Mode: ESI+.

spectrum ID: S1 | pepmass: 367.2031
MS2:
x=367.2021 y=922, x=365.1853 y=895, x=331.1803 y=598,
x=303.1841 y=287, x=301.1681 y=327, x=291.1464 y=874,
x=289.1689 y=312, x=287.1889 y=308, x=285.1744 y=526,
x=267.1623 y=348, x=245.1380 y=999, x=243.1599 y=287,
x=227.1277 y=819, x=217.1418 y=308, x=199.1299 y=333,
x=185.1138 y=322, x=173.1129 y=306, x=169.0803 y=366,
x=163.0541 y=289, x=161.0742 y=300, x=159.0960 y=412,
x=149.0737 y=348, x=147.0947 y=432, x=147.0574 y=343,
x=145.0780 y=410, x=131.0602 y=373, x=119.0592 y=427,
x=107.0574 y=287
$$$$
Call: The ion is C22H27N2O3+. A better scan would help confirm this. RT 192 s.

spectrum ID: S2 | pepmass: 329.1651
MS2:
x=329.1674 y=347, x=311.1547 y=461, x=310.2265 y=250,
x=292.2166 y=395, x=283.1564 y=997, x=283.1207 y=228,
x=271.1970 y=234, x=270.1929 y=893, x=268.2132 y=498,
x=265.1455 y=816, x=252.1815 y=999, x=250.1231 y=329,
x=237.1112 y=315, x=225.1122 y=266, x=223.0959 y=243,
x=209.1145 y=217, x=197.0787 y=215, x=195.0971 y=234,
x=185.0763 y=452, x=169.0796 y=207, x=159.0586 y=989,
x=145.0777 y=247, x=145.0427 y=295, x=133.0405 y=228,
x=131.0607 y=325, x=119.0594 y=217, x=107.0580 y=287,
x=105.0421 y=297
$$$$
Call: Losses from the precursor: H2O to 311.1547. No formula scored well. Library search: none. RT 194 s.

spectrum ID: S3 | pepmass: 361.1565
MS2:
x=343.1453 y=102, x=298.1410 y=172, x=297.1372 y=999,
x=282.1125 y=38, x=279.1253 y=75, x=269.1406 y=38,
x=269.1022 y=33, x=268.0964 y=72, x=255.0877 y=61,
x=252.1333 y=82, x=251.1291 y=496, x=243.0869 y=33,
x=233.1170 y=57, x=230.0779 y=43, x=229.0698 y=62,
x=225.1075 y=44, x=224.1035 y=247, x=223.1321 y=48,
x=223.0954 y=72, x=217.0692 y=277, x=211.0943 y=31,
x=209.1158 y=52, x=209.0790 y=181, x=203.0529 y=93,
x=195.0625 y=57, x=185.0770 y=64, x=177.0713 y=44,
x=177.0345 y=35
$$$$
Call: C19H22FN2O4+; most likely C19H21FN2O4 as [M+H]+. No structure assigned. A better scan would help confirm this. RT 195 s.
Ranked candidates for C19H21FN2O4 [M+H]+: nadifloxacin, CC1CCc2c(N3CCC(O)CC3)c(F)cc3c(=O)c(C(=O)O)cn1c23 (0.25); CC1C(=O)Cc2c(N3CCC(O)CC3)c(F)cc3c2N1C=CC3C(=O)O (0.05); not listed (0.70)
Annotated peaks: 177.0713 C11H10FO+; 185.0770 C13H10F+; 223.1321 C13H19O3+; 224.1035 C12H16O4+•; 233.1170 C14H17O3+; 268.0964 C16H14NO3+; 297.1372 C15H20FNO4+•; 343.1453 C19H20FN2O3+

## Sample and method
Species: Trachymyrmex septentrionalis and its fungal garden
MS platform: impact HD
Run details: material: fungus garden; latitude and longitude as deposited: 34.93 N, 79.36 W; extract: dichloromethane:methanol 2:1
Study: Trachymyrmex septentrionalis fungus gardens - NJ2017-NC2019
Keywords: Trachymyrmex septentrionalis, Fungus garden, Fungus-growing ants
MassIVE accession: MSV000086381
